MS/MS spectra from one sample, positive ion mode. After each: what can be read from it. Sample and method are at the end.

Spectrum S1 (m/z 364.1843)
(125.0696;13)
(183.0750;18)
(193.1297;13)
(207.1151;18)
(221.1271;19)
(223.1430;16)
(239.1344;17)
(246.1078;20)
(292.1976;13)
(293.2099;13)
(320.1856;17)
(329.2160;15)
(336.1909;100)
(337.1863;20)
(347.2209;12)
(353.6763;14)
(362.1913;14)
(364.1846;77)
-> Ion formula C18H26N3O5+; adduct and structure open. A better scan would help confirm this. RT 204 s.
Assigned peaks: 364.1846: precursor; 336.1909: C17H26N3O4+ loss of CO; 246.1078: C9H16N3O5+; 223.1430: C12H19N2O2+; 221.1271: C12H17N2O2+; 207.1151: C16H15+; 183.0750: C8H11N2O3+; 125.0696: C6H9N2O+

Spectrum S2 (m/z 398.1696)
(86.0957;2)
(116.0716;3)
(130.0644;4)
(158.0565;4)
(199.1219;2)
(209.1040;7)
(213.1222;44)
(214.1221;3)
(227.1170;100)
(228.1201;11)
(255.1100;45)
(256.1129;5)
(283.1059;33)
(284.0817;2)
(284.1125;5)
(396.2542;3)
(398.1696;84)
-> Likely formula C21H23N3O5 ([M+H]+, ion C21H24N3O5+). RT 205 s.
Assigned peaks: 398.1696: precursor; 283.1059: C16H15N2O3+; 255.1100: C15H15N2O2+; 227.1170: C14H15N2O+; 213.1222: C10H17N2O3+
Possible structures for C21H23N3O5 [M+H]+ (probability): O=C(Cc1c[nH]c2ccccc12)C(=O)N1CCCC1C(=O)N1CCCC1C(=O)O (in silico), p=0.21; none of these, p=0.79

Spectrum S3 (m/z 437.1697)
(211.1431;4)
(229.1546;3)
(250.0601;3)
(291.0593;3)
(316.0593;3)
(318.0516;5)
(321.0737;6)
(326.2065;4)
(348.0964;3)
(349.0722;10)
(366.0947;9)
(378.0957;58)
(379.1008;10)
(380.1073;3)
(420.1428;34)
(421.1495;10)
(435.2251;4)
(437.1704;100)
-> Neutral losses: NH3 to 420.1428, C3H9N to 378.0957. Candidate ion formulas, none certain: C24H25N2O6+ (score 0.74, explains 79%); C22H27ClN4NaO2+ (score 0.12, explains 83%). If C24H25N2O6+: fragment formulas: 420.1428 C24H22NO6+, 378.0957 C21H16NO6+, 366.0947 C20H16NO6+, 349.0722 C20H13O6+, 321.0737 C19H13O5+, 291.0593 C13H11N2O6+. RT 205 s.

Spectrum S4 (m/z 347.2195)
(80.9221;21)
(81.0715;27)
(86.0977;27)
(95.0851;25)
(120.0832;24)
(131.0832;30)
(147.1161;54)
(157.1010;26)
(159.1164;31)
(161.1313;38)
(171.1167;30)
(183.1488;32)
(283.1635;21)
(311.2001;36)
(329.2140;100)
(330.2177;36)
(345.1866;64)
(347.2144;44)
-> Neutral losses: 2 H2O to 311.2001. By mass alone: 171.1167 C13H15+, 159.1164 C12H15+, 157.1010 C12H13+, 147.1161 C11H15+, 95.0851 C7H11+. RT 206 s.

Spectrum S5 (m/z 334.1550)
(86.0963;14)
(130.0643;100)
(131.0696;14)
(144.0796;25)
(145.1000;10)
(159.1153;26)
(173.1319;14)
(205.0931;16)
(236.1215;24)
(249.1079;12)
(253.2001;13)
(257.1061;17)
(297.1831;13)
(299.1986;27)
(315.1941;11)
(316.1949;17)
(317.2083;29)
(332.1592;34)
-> By mass alone: 173.1319 C13H17+, 86.0963 C5H12N+. RT 206 s.

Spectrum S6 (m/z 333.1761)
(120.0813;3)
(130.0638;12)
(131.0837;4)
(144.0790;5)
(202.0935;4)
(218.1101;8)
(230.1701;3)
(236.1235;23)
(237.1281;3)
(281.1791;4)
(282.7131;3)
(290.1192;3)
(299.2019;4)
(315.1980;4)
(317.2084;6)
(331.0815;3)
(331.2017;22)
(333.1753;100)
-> Best ion formula, uncertain: C16H26N2NaO4+. A better scan would help confirm this. RT 208 s.

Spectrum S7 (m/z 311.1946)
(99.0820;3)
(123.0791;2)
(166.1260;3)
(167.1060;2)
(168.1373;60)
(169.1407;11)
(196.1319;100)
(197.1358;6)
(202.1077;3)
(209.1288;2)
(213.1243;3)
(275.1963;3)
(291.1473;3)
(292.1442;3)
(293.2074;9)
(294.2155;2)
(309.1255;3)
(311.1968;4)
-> Likely formula C16H26N2O4 ([M+H]+, ion C16H27N2O4+). Class: Carboxylic acids and derivatives. RT 209 s.
Assigned peaks: 311.1968: precursor; 196.1319: C11H18NO2+; 168.1373: C10H18NO+
Possible structures for C16H26N2O4 [M+H]+ (probability): CC(C)(C)CC(=O)N1CCCC1C(=O)N1CCC(C(=O)O)C1, p=0.13; CCCCCC(=O)N1CCCC1C(=O)N1CCCC1C(=O)O (in silico), p=0.06; none of these, p=0.81

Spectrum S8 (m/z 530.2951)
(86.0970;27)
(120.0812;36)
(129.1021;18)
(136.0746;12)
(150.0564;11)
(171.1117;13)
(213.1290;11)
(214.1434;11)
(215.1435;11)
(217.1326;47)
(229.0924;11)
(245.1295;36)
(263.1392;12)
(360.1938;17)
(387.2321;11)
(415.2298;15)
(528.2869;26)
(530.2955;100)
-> Best ion formula, uncertain: C27H40N5O6+. A better scan would help confirm this. RT 209 s.
Assigned peaks: 530.2955: precursor; 415.2298: C22H31N4O4+; 360.1938: C24H26NO2+; 263.1392: C14H19N2O3+; 229.0924: C8H13N4O4+; 217.1326: C13H17N2O+; 215.1435: C15H19O+; 214.1434: C11H20NO3+; 171.1117: C8H15N2O2+; 136.0746: C8H10NO+; 129.1021: C6H13N2O+; 120.0812: C8H10N+; 86.0970: C5H12N+

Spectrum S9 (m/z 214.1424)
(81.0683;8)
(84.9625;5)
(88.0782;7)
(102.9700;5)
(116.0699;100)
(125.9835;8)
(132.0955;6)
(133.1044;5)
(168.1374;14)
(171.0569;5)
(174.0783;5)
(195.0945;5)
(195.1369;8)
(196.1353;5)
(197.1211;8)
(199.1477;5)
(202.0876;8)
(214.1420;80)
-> Likely formula C11H19NO3 ([M+H]+, ion C11H20NO3+). Class: Carboxylic acids and derivatives. RT 211 s.
Assigned peaks: 214.1420: precursor; 168.1374: C10H18NO+ loss of CH2O2; 116.0699: C5H10NO2+ loss of C6H10O; 81.0683: C6H9+

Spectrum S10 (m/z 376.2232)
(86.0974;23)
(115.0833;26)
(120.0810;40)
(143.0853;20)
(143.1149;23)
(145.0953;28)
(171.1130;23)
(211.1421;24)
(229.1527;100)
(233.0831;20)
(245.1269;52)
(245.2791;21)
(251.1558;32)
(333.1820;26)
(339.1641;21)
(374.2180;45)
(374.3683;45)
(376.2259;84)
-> By mass alone: 145.0953 C6H13N2O2+, 143.0853 C11H11+, 120.0810 C8H10N+, 86.0974 C5H12N+. Commonly read as 120.0810 (phenylalanine immonium), 86.0974 (leucine or isoleucine immonium), though other structures fit. RT 212 s.

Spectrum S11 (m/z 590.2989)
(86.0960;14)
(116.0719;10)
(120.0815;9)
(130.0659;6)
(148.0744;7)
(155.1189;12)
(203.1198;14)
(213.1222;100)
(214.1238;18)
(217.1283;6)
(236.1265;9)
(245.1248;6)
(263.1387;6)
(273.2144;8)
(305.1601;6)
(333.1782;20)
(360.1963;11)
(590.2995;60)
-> Likely formula C29H43N5O6S ([M+H]+, ion C29H44N5O6S+). A better scan would help confirm this. RT 213 s.
Assigned peaks: 590.2995: precursor; 263.1387: C14H19N2O3+; 236.1265: C13H18NO3+; 217.1283: C8H17N4O3+; 213.1222: C10H17N2O3+; 203.1198: C9H19N2OS+; 148.0744: C9H10NO+; 130.0659: C9H8N+; 120.0815: C8H10N+; 86.0960: C5H12N+
Possible structures for C29H43N5O6S [M+H]+ (probability): CSCCC(NC(=O)C(N)C(C)C)C(=O)NC(Cc1ccccc1)C(=O)N1CCCC1C(=O)N1CCCC1C(=O)O (in silico), p=0.18; none of these, p=0.82

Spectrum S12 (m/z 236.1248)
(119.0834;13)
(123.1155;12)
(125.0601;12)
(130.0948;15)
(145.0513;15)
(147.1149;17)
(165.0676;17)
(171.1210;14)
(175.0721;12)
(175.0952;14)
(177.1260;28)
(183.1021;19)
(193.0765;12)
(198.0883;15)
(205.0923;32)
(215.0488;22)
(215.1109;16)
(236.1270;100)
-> Best ion formula, uncertain: C11H19NNaO3+. Another ion of the same compound would help confirm this. RT 214 s.

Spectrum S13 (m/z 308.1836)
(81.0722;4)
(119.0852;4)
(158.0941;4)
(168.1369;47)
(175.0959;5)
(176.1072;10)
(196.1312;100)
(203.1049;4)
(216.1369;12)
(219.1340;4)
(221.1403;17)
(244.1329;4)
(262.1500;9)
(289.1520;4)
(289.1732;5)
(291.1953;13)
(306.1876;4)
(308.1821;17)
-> Best ion formula, uncertain: C17H26NO4+. RT 214 s.
Assigned peaks: 308.1821: precursor; 216.1369: C14H18NO+ loss of C3H8O3; 196.1312: C11H18NO2+; 176.1072: C11H14NO+; 175.0959: C8H15O4+; 168.1369: C10H18NO+; 119.0852: C9H11+

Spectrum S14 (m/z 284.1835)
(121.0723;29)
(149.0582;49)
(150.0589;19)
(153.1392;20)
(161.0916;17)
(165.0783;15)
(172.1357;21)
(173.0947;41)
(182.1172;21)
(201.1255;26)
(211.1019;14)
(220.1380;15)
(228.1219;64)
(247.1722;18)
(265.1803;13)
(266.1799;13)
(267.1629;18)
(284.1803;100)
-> Neutral losses: C4H8 to 228.1219. By mass alone: 153.1392 C9H17N2+. RT 214 s.

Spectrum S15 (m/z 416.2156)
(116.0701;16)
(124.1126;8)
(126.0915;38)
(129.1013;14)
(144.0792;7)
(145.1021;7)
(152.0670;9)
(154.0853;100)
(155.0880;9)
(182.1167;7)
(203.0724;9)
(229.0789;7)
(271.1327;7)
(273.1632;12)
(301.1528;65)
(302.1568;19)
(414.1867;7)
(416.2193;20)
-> Likely formula C22H29N3O5 ([M+H]+, ion C22H30N3O5+). A better scan would help confirm this. RT 216 s.
Assigned peaks: 416.2193: precursor; 301.1528: C17H21N2O3+; 273.1632: C21H21+; 271.1327: C17H19O3+; 229.0789: C9H13N2O5+; 182.1167: C10H16NO2+; 154.0853: C8H12NO2+; 152.0670: C3H10N3O4+; 145.1021: C11H13+; 144.0792: C10H10N+; 129.1013: C6H13N2O+; 126.0915: C7H12NO+; 124.1126: C8H14N+; 116.0701: C5H10NO2+

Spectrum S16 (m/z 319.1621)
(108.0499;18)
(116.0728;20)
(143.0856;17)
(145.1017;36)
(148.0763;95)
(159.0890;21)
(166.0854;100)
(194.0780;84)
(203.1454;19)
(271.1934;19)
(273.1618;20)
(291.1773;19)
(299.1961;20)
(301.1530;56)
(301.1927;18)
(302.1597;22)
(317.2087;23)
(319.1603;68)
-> Neutral losses: H2O to 301.1530. By mass alone: 145.1017 C11H13+. RT 217 s.

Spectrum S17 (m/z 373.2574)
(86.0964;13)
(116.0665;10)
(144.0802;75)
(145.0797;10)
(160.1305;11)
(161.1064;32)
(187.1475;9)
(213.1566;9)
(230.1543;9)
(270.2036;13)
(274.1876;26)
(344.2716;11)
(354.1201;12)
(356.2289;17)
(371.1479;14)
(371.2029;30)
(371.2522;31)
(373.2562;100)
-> Neutral losses: NH3 to 356.2289. By mass alone: 144.0802 C10H10N+, 86.0964 C5H12N+. Commonly read as 86.0964 (leucine or isoleucine immonium), though other structures fit. RT 218 s.

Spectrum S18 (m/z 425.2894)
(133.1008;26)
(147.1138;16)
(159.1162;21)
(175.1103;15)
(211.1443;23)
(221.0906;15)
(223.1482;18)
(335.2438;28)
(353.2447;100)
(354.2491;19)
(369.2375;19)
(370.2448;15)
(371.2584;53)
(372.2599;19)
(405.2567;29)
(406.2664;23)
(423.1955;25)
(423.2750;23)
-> Neutral losses: 3 H2O to 371.2584. By mass alone: 159.1162 C12H15+, 133.1008 C10H13+. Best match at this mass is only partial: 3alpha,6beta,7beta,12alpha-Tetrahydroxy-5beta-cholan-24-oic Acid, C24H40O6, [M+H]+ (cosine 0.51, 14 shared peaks). RT 219 s.

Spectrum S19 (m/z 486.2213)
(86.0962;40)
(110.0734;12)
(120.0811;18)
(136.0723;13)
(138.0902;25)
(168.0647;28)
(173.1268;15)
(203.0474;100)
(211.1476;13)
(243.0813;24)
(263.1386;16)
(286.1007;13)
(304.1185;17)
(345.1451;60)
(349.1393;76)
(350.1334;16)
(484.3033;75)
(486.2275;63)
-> By mass alone: 120.0811 C8H10N+, 86.0962 C5H12N+. Commonly read as 120.0811 (phenylalanine immonium), 86.0962 (leucine or isoleucine immonium), though other structures fit. RT 220 s.

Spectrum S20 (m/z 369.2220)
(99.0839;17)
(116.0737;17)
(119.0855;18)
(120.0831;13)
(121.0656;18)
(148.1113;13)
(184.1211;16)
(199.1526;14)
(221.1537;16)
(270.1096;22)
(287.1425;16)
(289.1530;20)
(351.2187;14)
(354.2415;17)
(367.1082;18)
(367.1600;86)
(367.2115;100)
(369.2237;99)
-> Best ion formula, uncertain: C18H34NaO6+. Another ion of the same compound would help confirm this. RT 221 s.

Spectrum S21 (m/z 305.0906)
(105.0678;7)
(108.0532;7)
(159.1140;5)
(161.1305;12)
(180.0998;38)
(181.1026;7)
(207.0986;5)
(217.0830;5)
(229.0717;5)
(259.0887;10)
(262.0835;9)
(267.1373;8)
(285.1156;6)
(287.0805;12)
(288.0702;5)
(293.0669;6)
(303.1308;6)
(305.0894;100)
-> Neutral losses: H2O to 287.0805, HNCO to 262.0835. RT 221 s.

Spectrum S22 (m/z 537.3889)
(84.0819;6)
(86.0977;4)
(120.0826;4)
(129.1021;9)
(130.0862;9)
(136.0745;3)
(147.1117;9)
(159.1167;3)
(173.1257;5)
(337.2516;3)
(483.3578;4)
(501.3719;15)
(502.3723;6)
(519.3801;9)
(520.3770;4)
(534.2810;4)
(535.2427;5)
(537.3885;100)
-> Ion formula C30H53N2O6+; adduct and structure open. Class: Steroids and steroid derivatives. RT 223 s.
Assigned peaks: 537.3885: precursor; 519.3801: C30H51N2O5+ loss of H2O; 483.3578: C30H47N2O3+ loss of 3 H2O; 159.1167: C12H15+; 147.1117: C6H15N2O2+; 136.0745: C8H10NO+; 130.0862: C6H12NO2+; 129.1021: C6H13N2O+; 84.0819: C5H10N+

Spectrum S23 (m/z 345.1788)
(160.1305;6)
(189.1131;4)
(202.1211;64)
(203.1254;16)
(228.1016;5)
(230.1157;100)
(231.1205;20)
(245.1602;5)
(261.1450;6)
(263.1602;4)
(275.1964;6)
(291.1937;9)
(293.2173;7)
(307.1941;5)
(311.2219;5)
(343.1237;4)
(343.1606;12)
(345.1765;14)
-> Likely formula C19H24N2O4 ([M+H]+, ion C19H25N2O4+). RT 225 s.
Assigned peaks: 345.1765: precursor; 230.1157: C14H16NO2+; 228.1016: C14H14NO2+; 202.1211: C13H16NO+; 189.1131: C9H17O4+
Possible structures for C19H24N2O4 [M+H]+ (probability): CC(C)C(NC(=O)C=Cc1ccccc1)C(=O)N1CCCC1C(=O)O, p=0.16; O=C(O)C1CCCN1C(=O)C1CCCN1C(=O)CCc1ccccc1 (in silico), p=0.07; none of these, p=0.77

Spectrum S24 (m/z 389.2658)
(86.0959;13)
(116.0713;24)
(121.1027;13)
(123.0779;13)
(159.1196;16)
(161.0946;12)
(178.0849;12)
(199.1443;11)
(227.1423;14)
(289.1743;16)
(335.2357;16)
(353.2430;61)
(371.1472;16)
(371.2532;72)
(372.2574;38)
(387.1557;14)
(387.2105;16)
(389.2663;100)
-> Neutral losses: H2O to 371.2532, 2 H2O to 353.2430, 3 H2O to 335.2357. By mass alone: 116.0713 C5H10NO2+, 86.0959 C5H12N+. Commonly read as 86.0959 (leucine or isoleucine immonium), though other structures fit. Candidate ion formulas, none certain: C19H37N2O6+ (score 0.08, explains 61%). RT 226 s.

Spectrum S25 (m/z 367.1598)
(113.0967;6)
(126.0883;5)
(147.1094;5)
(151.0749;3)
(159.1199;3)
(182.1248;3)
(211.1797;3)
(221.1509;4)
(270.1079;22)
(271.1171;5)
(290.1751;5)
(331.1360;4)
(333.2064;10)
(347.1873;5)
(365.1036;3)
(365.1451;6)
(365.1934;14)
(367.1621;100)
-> Best ion formula, uncertain: C19H24N2NaO4+. A better scan would help confirm this. RT 226 s.

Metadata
Species: Mus musculus
Instrument: maXis
Study design: Fecal metabolomics of mice on high-fat or normal chow diet across NAFLD, NASH and HCC models, including knockouts of immune genes (Iga, Cd8a, Rag1) and antibiotic treatment. The design compares immune-deficient mice with wild-type controls and diets.
Preparation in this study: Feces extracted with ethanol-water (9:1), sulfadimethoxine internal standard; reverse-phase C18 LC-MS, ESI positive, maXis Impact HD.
Treatment: high-fat diet
Extract: ethanol-water (9:1)
Method: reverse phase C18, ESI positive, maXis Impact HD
Antibiotics: none
Material: feces
Health: FVB, NASH driven HCC
Time: 5 months
Strain: C57Bl/6
Dataset: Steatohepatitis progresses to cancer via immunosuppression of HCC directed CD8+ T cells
